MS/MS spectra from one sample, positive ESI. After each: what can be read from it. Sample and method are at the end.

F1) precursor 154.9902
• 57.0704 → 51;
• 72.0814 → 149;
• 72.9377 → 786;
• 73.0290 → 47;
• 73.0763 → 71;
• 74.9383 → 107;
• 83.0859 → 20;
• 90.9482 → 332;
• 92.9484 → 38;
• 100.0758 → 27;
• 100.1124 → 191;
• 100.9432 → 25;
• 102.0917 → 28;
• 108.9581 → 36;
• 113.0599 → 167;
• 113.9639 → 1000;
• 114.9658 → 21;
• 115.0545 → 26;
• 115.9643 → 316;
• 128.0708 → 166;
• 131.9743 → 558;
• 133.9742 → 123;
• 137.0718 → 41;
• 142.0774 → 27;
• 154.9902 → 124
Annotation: Likely inorganic or metal-containing ion. tR 10.3 min.

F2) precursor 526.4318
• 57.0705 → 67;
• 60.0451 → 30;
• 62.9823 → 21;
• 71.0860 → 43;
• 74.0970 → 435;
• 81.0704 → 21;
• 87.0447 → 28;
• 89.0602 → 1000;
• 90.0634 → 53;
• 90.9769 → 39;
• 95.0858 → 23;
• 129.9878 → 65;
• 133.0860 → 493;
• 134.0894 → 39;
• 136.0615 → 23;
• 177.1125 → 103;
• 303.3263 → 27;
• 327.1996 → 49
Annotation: Best ion formula, uncertain: C27H60NO8+. Class: Organooxygen compounds. tR 10.3 min.
Peak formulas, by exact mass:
- 57.0705 = C4H9+
- 71.0860 = C5H11+

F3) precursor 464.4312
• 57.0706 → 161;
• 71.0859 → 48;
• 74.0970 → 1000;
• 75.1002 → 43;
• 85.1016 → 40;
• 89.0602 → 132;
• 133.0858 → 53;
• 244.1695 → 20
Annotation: By mass alone: 133.0858 C6H13O3+, 89.0602 C4H9O2+, 74.0970 C4H12N+. No confident formula. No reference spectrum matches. tR 10.3 min.

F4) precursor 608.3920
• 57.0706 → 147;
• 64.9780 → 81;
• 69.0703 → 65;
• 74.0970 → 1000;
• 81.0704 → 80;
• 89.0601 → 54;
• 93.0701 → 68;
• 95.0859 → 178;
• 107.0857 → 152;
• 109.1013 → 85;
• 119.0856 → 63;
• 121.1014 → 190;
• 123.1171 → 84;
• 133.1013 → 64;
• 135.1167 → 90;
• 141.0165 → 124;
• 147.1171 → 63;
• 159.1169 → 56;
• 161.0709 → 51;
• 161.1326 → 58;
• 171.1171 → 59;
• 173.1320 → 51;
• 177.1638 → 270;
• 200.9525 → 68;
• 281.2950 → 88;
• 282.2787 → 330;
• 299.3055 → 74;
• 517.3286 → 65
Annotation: Best ion formula, uncertain: C35H55NNaO6+. This ion alone may not settle the call. tR 10.4 min.
Peak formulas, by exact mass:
- 57.0706 = C4H9+
- 69.0703 = C5H9+
- 74.0970 = C4H12N+
- 81.0704 = C6H9+
- 93.0701 = C7H9+
- 95.0859 = C7H11+
- 107.0857 = C8H11+
- 109.1013 = C8H13+
- 119.0856 = C9H11+
- 121.1014 = C9H13+
- 123.1171 = C9H15+
- 133.1013 = C10H13+
- 135.1167 = C10H15+
- 141.0165 = C4H6NaO4+
- 147.1171 = C11H15+
- 159.1169 = C12H15+
- 161.1326 = C12H17+
- 171.1171 = C13H15+
- 173.1320 = C13H17+
- 177.1638 = C13H21+
- 282.2787 = C18H36NO+
- 517.3286 = C32H46NaO4+

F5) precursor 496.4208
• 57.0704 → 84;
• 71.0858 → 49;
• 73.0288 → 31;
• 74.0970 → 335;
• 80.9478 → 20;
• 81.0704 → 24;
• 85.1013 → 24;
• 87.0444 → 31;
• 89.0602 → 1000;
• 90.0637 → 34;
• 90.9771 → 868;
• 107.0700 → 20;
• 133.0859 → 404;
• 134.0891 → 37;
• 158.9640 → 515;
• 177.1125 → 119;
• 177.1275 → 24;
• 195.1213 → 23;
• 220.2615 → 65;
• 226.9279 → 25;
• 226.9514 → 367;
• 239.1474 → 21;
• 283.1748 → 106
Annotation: Best ion formula, uncertain: C26H58NO7+. Class: Organooxygen compounds. tR 10.4 min.
Peak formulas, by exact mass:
- 57.0704 = C4H9+
- 71.0858 = C5H11+
- 283.1748 = C12H27O7+

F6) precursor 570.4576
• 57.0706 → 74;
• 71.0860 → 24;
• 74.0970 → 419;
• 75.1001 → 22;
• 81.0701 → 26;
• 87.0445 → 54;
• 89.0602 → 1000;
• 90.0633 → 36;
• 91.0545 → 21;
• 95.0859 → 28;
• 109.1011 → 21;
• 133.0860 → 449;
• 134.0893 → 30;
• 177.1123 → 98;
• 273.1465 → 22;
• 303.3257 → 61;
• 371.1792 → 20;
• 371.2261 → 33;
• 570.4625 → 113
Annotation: Best ion formula, uncertain: C29H64NO9+. Class: Organooxygen compounds. tR 10.4 min.
Peak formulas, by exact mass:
- 57.0706 = C4H9+
- 87.0445 = C4H7O2+
- 89.0602 = C4H9O2+
- 133.0860 = C6H13O3+
- 177.1123 = C8H17O4+
- 570.4625 = precursor

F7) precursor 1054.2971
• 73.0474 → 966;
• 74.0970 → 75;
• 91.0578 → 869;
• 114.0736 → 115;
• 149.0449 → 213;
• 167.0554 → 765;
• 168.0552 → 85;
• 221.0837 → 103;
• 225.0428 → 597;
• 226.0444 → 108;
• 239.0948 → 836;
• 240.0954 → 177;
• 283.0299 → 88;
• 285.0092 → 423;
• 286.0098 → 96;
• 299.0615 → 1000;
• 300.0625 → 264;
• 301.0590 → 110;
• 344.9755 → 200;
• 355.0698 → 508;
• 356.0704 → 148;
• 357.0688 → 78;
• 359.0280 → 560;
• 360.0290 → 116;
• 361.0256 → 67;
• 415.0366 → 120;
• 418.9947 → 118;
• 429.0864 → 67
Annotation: Likely siloxane background ion. tR 10.4 min.

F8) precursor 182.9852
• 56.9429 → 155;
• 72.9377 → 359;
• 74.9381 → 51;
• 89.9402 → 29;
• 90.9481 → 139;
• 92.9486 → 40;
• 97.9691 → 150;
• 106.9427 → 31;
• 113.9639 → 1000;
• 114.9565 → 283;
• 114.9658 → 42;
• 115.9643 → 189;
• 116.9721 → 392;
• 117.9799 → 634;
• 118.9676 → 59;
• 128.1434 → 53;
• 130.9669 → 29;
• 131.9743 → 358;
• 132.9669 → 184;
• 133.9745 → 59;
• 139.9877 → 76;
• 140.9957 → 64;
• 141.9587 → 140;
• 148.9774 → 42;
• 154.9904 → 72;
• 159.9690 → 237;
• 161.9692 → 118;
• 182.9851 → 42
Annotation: Likely inorganic or metal-containing ion. tR 10.4 min.

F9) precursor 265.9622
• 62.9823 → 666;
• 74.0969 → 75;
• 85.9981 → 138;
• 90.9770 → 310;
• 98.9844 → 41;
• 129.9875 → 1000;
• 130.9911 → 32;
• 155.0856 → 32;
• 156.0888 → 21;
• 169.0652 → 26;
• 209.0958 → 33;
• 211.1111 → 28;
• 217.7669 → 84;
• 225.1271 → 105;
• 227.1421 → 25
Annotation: Likely inorganic or metal-containing ion. tR 10.4 min.

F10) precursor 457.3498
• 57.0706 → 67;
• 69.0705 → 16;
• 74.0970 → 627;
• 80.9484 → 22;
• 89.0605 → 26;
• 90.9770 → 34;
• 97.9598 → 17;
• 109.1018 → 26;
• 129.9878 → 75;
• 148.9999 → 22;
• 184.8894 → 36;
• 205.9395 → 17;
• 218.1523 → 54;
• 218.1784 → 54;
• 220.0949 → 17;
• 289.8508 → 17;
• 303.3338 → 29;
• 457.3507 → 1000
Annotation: Ion formula C24H50NaO6+; adduct and structure open. This ion alone may not settle the call. tR 10.4 min.

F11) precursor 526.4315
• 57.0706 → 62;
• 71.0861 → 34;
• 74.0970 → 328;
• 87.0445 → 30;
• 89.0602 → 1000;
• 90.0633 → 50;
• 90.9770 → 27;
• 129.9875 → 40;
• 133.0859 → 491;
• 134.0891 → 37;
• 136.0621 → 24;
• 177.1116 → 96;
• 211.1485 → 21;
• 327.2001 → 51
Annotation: Best ion formula, uncertain: C27H60NO8+. Class: Organooxygen compounds. tR 10.4 min.
Peak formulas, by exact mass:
- 57.0706 = C4H9+

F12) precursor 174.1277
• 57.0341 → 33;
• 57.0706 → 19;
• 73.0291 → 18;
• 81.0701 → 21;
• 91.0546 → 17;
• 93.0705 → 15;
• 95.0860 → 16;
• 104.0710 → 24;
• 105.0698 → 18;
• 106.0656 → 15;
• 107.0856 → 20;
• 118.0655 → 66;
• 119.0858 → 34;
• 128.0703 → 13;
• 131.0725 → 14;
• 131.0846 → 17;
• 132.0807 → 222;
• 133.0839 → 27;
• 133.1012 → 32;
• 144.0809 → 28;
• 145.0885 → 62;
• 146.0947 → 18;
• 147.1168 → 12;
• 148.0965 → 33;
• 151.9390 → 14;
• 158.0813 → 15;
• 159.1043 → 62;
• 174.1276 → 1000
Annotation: [M+H]+ of C12H15N; best candidate, uncertain: 2,2,4-Trimethyl-1,2-dihydroquinoline, CC1=CC(C)(C)Nc2ccccc21. tR 10.4 min.
Peak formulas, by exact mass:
- 57.0706 = C4H9+
- 81.0701 = C6H9+
- 91.0546 = C7H7+
- 93.0705 = C7H9+
- 95.0860 = C7H11+
- 105.0698 = C8H9+
- 106.0656 = C7H8N+
- 107.0856 = C8H11+
- 118.0655 = C8H8N+
- 119.0858 = C9H11+
- 132.0807 = C9H10N+
- 133.1012 = C10H13+
- 144.0809 = C10H10N+
- 145.0885 = C10H11N+•
- 147.1168 = C11H15+
- 159.1043 = C11H13N+•
- 174.1276 = precursor
Chance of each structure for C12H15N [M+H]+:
- 2,2,4-Trimethyl-1,2-dihydroquinoline, CC1=CC(C)(C)Nc2ccccc21: 63%
- 4,7,7-trimethyl-1H-cyclohepta[b]pyrrole, CC1=c2cc[nH]c2=CC(C)(C)C=C1: 3%
- other: 34%

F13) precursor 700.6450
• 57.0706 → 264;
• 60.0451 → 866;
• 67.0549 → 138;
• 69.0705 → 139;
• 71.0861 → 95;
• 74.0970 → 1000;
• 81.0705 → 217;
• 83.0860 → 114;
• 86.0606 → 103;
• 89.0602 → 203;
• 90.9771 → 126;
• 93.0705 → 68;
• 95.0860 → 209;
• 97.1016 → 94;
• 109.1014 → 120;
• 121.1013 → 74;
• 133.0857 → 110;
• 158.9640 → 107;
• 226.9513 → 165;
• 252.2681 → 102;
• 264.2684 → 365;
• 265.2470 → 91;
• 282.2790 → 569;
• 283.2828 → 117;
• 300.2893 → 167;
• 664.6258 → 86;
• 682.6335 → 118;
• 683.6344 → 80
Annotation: Likely formula C42H85NO6 ([M+H]+, ion C42H86NO6+). Class: Sphingolipids. tR 10.4 min.
Peak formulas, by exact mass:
- 57.0706 = C4H9+
- 60.0451 = C2H6NO+
- 67.0549 = C5H7+
- 69.0705 = C5H9+
- 71.0861 = C5H11+
- 74.0970 = C4H12N+
- 81.0705 = C6H9+
- 83.0860 = C6H11+
- 86.0606 = C4H8NO+
- 93.0705 = C7H9+
- 95.0860 = C7H11+
- 97.1016 = C7H13+
- 109.1014 = C8H13+
- 121.1013 = C9H13+
- 252.2681 = C17H34N+
- 264.2684 = C18H34N+
- 282.2790 = C18H36NO+
- 300.2893 = C18H38NO2+
- 664.6258 = C42H82NO4+
- 682.6335 = C42H84NO5+

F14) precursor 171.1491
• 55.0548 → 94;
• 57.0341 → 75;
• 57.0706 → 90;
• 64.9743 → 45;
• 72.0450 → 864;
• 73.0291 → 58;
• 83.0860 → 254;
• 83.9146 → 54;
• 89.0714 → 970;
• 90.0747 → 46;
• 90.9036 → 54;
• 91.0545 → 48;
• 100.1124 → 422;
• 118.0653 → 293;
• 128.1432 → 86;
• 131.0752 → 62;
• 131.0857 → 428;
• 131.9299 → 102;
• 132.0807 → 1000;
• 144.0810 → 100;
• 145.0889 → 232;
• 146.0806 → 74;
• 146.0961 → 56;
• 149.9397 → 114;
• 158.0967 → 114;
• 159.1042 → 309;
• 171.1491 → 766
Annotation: Likely formula C9H18N2O ([M+H]+, ion C9H19N2O+). tR 10.4 min.

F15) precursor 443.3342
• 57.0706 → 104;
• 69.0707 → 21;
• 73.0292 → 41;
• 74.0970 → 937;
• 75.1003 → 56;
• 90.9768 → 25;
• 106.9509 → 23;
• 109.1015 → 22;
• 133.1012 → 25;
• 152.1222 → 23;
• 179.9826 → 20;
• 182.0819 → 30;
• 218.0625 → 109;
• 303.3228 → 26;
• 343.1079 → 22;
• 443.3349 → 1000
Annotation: Best ion formula, uncertain: C23H48NaO6+. tR 10.4 min.

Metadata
Source given for the study: environmental samples
MS platform: Q Exactive HF
Preparation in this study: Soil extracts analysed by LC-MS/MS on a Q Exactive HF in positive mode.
Material: forest soil
Setting: forest
Method: positive mode LC-MS/MS, Q Exactive HF
Dataset: Tuebingen Forest Soil Meta-Metabolome
Tags: Soil, Meta-Metabolome
Repository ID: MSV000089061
